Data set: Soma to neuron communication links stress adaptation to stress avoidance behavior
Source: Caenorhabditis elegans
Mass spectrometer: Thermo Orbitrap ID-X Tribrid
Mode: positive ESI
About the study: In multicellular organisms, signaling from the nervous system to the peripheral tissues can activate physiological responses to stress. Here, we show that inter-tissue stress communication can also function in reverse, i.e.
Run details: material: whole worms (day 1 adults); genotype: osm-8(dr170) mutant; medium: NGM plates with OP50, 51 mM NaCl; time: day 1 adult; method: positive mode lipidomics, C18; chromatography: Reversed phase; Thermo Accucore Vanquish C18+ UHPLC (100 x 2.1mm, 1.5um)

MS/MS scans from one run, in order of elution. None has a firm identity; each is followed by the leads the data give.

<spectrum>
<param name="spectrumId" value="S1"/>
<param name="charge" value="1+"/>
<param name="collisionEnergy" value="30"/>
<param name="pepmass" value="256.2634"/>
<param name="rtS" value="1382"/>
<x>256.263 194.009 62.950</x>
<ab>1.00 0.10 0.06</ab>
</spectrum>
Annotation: Tentative composition C16H34NO+. Possibly formed in the source.

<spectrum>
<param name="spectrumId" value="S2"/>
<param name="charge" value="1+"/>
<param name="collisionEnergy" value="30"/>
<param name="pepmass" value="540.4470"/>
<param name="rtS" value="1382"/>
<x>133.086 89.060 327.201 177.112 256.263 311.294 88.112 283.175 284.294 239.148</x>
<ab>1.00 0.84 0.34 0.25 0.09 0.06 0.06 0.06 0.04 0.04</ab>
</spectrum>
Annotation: Tentatively CCCCCCCCCCCCCCOCCOCCOCCOCCOCCOCCOCCO or a related isomer (C28H58O8, [M+NH4]+). Likely class: Organooxygen compounds.
Structure candidates for C28H58O8 [M+NH4]+, most likely first: CCCCCCCCCCCCCCOCCOCCOCCOCCOCCOCCOCCO: 59% | not listed: 41%
Peak formulas, by exact mass: 239.148 C10H23O6+ | 256.263 C16H34NO+ | 283.175 C12H27O7+ | 284.294 C18H38NO+ | 327.201 C14H31O8+

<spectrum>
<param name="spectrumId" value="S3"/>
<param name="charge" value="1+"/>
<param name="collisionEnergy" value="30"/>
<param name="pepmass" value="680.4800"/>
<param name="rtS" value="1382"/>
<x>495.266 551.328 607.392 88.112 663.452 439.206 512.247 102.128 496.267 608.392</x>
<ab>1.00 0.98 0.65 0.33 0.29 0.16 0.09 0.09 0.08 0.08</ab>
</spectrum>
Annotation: Tentative composition C42H67NO4P+. Likely class: Organic phosphoric acids and derivatives.
Peak formulas, by exact mass: 495.266 C30H40O4P+ | 551.328 C34H48O4P+ | 607.392 C38H56O4P+ | 663.452 C42H64O4P+

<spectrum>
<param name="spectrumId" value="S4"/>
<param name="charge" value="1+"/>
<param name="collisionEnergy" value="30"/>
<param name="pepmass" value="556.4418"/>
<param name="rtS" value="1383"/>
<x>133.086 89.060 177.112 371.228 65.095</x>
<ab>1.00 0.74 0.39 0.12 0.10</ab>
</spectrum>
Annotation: [M+NH4]+ of C28H58O9; probably Octaethylene glycol monododecyl ether, CCCCCCCCCCCCOCCOCCOCCOCCOCCOCCOCCOCCO or a near isomer. Likely class: Organooxygen compounds.
Structure candidates for C28H58O9 [M+NH4]+, most likely first: Octaethylene glycol monododecyl ether, CCCCCCCCCCCCOCCOCCOCCOCCOCCOCCOCCOCCO: 75% | not listed: 25%
Peak formulas, by exact mass: 89.060 C4H9O2+ | 133.086 C6H13O3+ | 177.112 C8H17O4+ | 371.228 C16H35O9+

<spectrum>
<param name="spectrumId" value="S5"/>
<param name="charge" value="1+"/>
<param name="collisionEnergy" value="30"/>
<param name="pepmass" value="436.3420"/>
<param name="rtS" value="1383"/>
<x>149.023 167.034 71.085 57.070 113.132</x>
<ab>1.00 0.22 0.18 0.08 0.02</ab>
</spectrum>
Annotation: C26H46NO4+; most likely C26H42O4 as [M+NH4]+. No structure assigned. Likely class: Benzene and substituted derivatives.
Structure candidates for C26H42O4 [M+NH4]+, most likely first: Dinonyl phthalate, CCCCCCCCCOC(=O)c1ccccc1C(=O)OCCCCCCCCC: 11% | Octyl decyl phthalate, CCCCCCCCCCOC(=O)c1ccccc1C(=O)OCCCCCCCC: 5% | 1-O-heptyl 2-O-undecyl benzene-1,2-dicarboxylate, CCCCCCCCCCCOC(=O)c1ccccc1C(=O)OCCCCCCC: 4% | bis(2-ethylheptyl) benzene-1,2-dicarboxylate, CCCCCC(CC)COC(=O)c1ccccc1C(=O)OCC(CC)CCCCC: 3% | not listed: 77%
Peak formulas, by exact mass: 57.070 C4H9+ | 71.085 C5H11+ | 149.023 C8H5O3+ | 167.034 C8H7O4+

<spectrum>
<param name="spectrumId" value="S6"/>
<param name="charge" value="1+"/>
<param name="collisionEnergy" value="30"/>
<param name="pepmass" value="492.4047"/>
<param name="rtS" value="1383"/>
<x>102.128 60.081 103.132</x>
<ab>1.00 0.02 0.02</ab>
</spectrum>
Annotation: Tentative composition C30H54NO4+.
Peak formulas, by exact mass: 102.128 C6H16N+

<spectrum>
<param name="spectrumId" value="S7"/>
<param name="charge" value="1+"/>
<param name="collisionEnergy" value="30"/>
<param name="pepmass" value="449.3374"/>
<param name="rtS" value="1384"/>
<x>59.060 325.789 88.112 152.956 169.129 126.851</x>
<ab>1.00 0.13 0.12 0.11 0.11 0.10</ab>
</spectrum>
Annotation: Tentative composition C26H45N2O4+. This scan alone may not settle the call.
Peak formulas, by exact mass: 59.060 C2H7N2+ | 88.112 C5H14N+

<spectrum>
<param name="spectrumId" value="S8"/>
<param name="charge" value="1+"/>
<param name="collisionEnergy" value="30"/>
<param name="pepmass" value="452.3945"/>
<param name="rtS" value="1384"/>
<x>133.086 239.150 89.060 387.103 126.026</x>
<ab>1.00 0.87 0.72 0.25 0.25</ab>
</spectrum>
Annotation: C24H54NO6+; most likely C24H50O6 as [M+NH4]+. No structure assigned.
Structure candidates for C24H50O6 [M+NH4]+, most likely first: CCCCCCCCCCCCCCOCCOCCOCCOCCOCCO: 26% | not listed: 74%

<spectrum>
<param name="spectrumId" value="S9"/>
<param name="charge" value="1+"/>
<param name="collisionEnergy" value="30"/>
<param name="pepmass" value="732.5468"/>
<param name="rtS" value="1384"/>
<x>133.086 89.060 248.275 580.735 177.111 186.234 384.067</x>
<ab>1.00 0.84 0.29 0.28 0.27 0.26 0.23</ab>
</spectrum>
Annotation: C36H78NO13+; most likely C36H74O13 as [M+NH4]+. No structure assigned.
Structure candidates for C36H74O13 [M+NH4]+, most likely first: CCCCCCCCCCCCOCCOCCOCCOCCOCCOCCOCCOCCOCCOCCOCCOCCO: 43% | CCCCCCCOCCOCCOCCOCCOCCOCCOCCOCCOCCOCCOCCOCCOCCCCC: 7% | not listed: 50%
Peak formulas, by exact mass: 89.060 C4H9O2+ | 133.086 C6H13O3+ | 177.111 C8H17O4+

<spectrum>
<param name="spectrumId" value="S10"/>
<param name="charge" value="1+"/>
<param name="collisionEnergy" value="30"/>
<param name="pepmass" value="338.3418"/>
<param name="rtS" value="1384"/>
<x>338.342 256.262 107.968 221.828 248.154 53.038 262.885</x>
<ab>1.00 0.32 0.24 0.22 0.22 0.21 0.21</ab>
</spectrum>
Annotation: Tentative composition C22H44NO+. This scan alone may not settle the call.

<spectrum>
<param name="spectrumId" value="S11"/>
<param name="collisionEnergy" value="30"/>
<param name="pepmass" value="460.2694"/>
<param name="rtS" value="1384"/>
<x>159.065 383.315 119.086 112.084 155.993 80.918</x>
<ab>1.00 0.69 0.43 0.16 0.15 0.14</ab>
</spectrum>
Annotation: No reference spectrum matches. Formula: undetermined. By mass alone: 159.065 C7H11O4+, 119.086 C9H11+. The spectrum may be mixed.

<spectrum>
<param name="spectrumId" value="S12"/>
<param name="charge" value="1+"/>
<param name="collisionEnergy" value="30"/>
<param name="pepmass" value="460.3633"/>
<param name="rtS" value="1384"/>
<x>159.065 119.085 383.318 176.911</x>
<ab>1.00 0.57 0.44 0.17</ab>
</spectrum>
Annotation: Tentative composition C25H50NO6+.
Peak formulas, by exact mass: 119.085 C9H11+ | 159.065 C7H11O4+

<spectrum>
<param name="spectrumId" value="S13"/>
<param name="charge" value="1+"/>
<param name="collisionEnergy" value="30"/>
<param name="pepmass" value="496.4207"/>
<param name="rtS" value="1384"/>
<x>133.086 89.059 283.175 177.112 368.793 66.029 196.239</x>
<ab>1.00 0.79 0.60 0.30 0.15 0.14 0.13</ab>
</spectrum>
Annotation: C26H58NO7+; most likely C26H54O7 as [M+NH4]+. No structure assigned. Likely class: Organooxygen compounds.
Structure candidates for C26H54O7 [M+NH4]+, most likely first: 3,6,9,12,15,18-Hexaoxadotriacontan-1-ol, CCCCCCCCCCCCCCOCCOCCOCCOCCOCCOCCO: 30% | CCCCCCCCCCCCC(C)OCCOCCOCCOCCOCCOCCO (in silico): 7% | not listed: 63%
Peak formulas, by exact mass: 283.175 C12H27O7+

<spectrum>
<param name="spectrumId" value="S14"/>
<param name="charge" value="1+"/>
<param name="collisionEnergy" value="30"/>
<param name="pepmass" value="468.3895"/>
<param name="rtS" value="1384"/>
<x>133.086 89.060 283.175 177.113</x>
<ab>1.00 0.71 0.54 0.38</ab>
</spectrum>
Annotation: C24H54NO7+; most likely C24H50O7 as [M+NH4]+. No structure assigned. Likely class: Organooxygen compounds.
Structure candidates for C24H50O7 [M+NH4]+, most likely first: Hexaethylene glycol monododecyl ether, CCCCCCCCCCCCOCCOCCOCCOCCOCCOCCO: 15% | CCCCCCCCCCC(C)OCCOCCOCCOCCOCCOCCO (in silico): 5% | CCCCCCCC(CCCC)OCCOCCOCCOCCOCCOCCO: 4% | not listed: 76%
Peak formulas, by exact mass: 283.175 C12H27O7+

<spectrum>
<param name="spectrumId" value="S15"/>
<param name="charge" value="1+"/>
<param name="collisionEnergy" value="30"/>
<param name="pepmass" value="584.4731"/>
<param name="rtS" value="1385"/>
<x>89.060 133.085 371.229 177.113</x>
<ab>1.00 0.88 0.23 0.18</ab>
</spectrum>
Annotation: Tentatively CCCCCCCCCCCCCCOCCOCCOCCOCCOCCOCCOCCOCCO or a related isomer (C30H62O9, [M+NH4]+). Likely class: Organooxygen compounds.
Structure candidates for C30H62O9 [M+NH4]+, most likely first: CCCCCCCCCCCCCCOCCOCCOCCOCCOCCOCCOCCOCCO: 60% | not listed: 40%
Peak formulas, by exact mass: 89.060 C4H9O2+ | 133.085 C6H13O3+ | 177.113 C8H17O4+

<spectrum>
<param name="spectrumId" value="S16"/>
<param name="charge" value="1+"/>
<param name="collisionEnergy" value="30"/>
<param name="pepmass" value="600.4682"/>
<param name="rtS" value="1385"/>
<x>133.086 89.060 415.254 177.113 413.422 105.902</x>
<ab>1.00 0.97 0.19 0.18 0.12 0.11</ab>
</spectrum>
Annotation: [M+NH4]+ of C30H62O10; probably Polidocanol, CCCCCCCCCCCCOCCOCCOCCOCCOCCOCCOCCOCCOCCO or a near isomer. Likely class: Organooxygen compounds.
Structure candidates for C30H62O10 [M+NH4]+, most likely first: Polidocanol, CCCCCCCCCCCCOCCOCCOCCOCCOCCOCCOCCOCCOCCO: 71% | not listed: 29%
Peak formulas, by exact mass: 89.060 C4H9O2+ | 133.086 C6H13O3+ | 415.254 C18H39O10+

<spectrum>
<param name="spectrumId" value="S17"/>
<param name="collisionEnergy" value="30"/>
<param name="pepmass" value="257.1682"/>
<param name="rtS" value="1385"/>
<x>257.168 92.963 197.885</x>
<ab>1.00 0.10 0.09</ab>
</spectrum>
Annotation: Tentative composition C13H25N2OS+. This scan alone may not settle the call.

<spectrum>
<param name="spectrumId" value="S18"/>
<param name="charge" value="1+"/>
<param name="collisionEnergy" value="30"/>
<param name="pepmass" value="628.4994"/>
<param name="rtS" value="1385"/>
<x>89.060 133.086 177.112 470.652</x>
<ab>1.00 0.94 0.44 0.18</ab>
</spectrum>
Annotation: Tentatively CCCCCCCCCCCCCCOCCOCCOCCOCCOCCOCCOCCOCCOCCO or a related isomer (C32H66O10, [M+NH4]+). Likely class: Organooxygen compounds.
Structure candidates for C32H66O10 [M+NH4]+, most likely first: CCCCCCCCCCCCCCOCCOCCOCCOCCOCCOCCOCCOCCOCCO: 65% | not listed: 35%
Peak formulas, by exact mass: 89.060 C4H9O2+ | 133.086 C6H13O3+ | 177.112 C8H17O4+

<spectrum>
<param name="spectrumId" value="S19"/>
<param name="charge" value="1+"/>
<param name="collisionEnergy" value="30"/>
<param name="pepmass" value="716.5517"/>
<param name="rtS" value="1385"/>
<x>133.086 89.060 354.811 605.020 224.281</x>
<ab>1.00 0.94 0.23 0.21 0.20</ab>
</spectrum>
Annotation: C36H78NO12+; most likely C36H74O12 as [M+NH4]+. No structure assigned.
Peak formulas, by exact mass: 89.060 C4H9O2+ | 133.086 C6H13O3+

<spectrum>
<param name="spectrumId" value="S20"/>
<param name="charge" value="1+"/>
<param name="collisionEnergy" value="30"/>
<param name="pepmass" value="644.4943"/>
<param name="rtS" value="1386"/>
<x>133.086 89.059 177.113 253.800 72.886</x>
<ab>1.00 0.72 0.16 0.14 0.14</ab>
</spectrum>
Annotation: Tentatively CCCCCCCCCCCCOCCOCCOCCOCCOCCOCCOCCOCCOCCOCCO or a related isomer (C32H66O11, [M+NH4]+). Likely class: Organooxygen compounds.
Structure candidates for C32H66O11 [M+NH4]+, most likely first: CCCCCCCCCCCCOCCOCCOCCOCCOCCOCCOCCOCCOCCOCCO: 52% | CCCCCCCOCCOCCOCCOCCOCCOCCOCCOCCOCCOCCOCCCCC: 9% | CCCCCCOCCOCCOCCOCCOCCOCCOCCOCCOCCOCCOCCCCCC: 4% | not listed: 35%
Peak formulas, by exact mass: 89.059 C4H9O2+ | 133.086 C6H13O3+ | 177.113 C8H17O4+

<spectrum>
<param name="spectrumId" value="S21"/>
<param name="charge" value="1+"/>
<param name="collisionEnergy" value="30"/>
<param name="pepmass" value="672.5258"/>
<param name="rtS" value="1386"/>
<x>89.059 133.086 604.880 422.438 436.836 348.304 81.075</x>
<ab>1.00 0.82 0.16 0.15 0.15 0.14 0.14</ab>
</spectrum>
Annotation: Tentative composition C34H74NO11+.
Structure candidates for C34H70O11 [M+NH4]+, most likely first: CCCCCCCCCCCCCCOCCOCCOCCOCCOCCOCCOCCOCCOCCOCCO: 16% | CCCCCCCCOCCOCCOCCOCCOCCOCCOCCOCCOCCOCCOCCCCCC: 3% | CCCCCCCOCCOCCOCCOCCOCCOCCOCCOCCOCCOCCOCCCCCCC: 3% | not listed: 78%
Peak formulas, by exact mass: 89.059 C4H9O2+ | 133.086 C6H13O3+

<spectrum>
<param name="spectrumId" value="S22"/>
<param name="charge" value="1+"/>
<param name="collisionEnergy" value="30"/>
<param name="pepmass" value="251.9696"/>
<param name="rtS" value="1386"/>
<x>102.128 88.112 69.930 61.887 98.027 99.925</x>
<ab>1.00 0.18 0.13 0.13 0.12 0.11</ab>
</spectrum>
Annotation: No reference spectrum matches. Formula: undetermined.

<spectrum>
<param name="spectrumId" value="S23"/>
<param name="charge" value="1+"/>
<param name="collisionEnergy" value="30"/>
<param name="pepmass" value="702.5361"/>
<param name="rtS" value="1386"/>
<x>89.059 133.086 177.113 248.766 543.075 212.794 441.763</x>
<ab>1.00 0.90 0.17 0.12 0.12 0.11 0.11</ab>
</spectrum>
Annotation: C35H76NO12+; most likely C35H72O12 as [M+NH4]+. No structure assigned. Likely class: Organooxygen compounds.
Structure candidates for C35H72O12 [M+NH4]+, most likely first: CCCCCCCCCCCCCOCCOCCOCCOCCOCCOCCOCCOCCOCCOCCOCCO: 46% | CC(C)CCCCCCCCCCOCCOCCOCCOCCOCCOCCOCCOCCOCCOCCOCCO: 4% | not listed: 50%
Peak formulas, by exact mass: 89.059 C4H9O2+ | 133.086 C6H13O3+ | 177.113 C8H17O4+

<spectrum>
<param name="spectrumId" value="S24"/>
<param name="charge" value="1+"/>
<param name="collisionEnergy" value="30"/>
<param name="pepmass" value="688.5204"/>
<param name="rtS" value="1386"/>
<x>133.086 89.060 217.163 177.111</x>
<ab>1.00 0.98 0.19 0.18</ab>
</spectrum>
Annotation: Tentatively CCCCCCCCCCCCOCCOCCOCCOCCOCCOCCOCCOCCOCCOCCOCCO or a related isomer (C34H70O12, [M+NH4]+). Likely class: Organooxygen compounds.
Structure candidates for C34H70O12 [M+NH4]+, most likely first: CCCCCCCCCCCCOCCOCCOCCOCCOCCOCCOCCOCCOCCOCCOCCO: 69% | not listed: 31%
Peak formulas, by exact mass: 89.060 C4H9O2+ | 133.086 C6H13O3+

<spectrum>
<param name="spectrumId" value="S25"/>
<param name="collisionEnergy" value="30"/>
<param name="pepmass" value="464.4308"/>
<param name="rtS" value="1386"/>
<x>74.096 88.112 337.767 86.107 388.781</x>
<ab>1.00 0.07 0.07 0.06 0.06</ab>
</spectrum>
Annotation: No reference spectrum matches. Formula: undetermined. By mass alone: 88.112 C5H14N+, 74.096 C4H12N+. The spectrum may be mixed.

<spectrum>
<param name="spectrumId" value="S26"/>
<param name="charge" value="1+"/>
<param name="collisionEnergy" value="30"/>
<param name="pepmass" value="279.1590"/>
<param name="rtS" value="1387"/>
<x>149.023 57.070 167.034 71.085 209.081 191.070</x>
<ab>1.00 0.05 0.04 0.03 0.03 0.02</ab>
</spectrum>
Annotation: [M+H]+ of C16H22O4; best candidate, uncertain: MEHP, CCCCC(CC)COC(=O)c1ccccc1C(=O)O. Likely class: Benzene and substituted derivatives.
Structure candidates for C16H22O4 [M+H]+, most likely first: MEHP, CCCCC(CC)COC(=O)c1ccccc1C(=O)O: 66% | Octyl hydrogen phthalate, CCCCCCCCOC(=O)c1ccccc1C(=O)O: 4% | not listed: 30%
Peak formulas, by exact mass: 57.070 C4H9+ | 149.023 C8H5O3+

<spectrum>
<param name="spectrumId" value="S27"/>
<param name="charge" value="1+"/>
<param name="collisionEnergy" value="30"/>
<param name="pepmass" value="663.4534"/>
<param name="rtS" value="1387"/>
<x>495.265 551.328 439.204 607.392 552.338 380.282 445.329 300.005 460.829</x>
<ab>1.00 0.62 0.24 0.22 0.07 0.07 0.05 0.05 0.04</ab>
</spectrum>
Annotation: [M+H]+ of C42H63O4P, probably Tris(2,4-di-tert-butylphenyl)phosphate, CC(C)(C)c1ccc(OP(=O)(Oc2ccc(C(C)(C)C)cc2C(C)(C)C)Oc2ccc(C(C)(C)C)cc2C(C)(C)C)c(C(C)(C)C)c1. Likely class: Organic phosphoric acids and derivatives.
Structure candidates for C42H63O4P [M+H]+, most likely first: Tris(2,4-di-tert-butylphenyl)phosphate, CC(C)(C)c1ccc(OP(=O)(Oc2ccc(C(C)(C)C)cc2C(C)(C)C)Oc2ccc(C(C)(C)C)cc2C(C)(C)C)c(C(C)(C)C)c1: 79% | tris(3,5-ditert-butylphenyl) phosphate, CC(C)(C)c1cc(OP(=O)(Oc2cc(C(C)(C)C)cc(C(C)(C)C)c2)Oc2cc(C(C)(C)C)cc(C(C)(C)C)c2)cc(C(C)(C)C)c1: 4% | not listed: 17%
Peak formulas, by exact mass: 495.265 C30H40O4P+ | 551.328 C34H48O4P+

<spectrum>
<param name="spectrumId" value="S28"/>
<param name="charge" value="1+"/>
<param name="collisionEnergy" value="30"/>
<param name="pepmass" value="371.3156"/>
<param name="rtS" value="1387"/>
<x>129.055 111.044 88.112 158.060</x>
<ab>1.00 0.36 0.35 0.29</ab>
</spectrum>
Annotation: Tentative composition C22H43O4+.
Peak formulas, by exact mass: 111.044 C6H7O2+ | 129.055 C6H9O3+

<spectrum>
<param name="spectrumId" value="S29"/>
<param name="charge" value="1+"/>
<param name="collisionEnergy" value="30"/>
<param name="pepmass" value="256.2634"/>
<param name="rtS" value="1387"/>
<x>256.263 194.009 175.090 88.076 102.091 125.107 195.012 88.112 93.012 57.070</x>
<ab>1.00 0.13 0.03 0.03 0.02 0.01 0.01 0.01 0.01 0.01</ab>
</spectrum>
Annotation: Tentative composition C16H34NO+.

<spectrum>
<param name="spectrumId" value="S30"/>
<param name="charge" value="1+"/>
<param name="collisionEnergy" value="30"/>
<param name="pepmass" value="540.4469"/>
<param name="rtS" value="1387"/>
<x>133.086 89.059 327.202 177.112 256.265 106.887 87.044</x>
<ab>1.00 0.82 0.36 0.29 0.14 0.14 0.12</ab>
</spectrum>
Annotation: Tentatively CCCCCCCCCCCCCCOCCOCCOCCOCCOCCOCCOCCO or a related isomer (C28H58O8, [M+NH4]+). Likely class: Organooxygen compounds.
Structure candidates for C28H58O8 [M+NH4]+, most likely first: CCCCCCCCCCCCCCOCCOCCOCCOCCOCCOCCOCCO: 60% | not listed: 40%
Peak formulas, by exact mass: 87.044 C4H7O2+ | 327.202 C14H31O8+
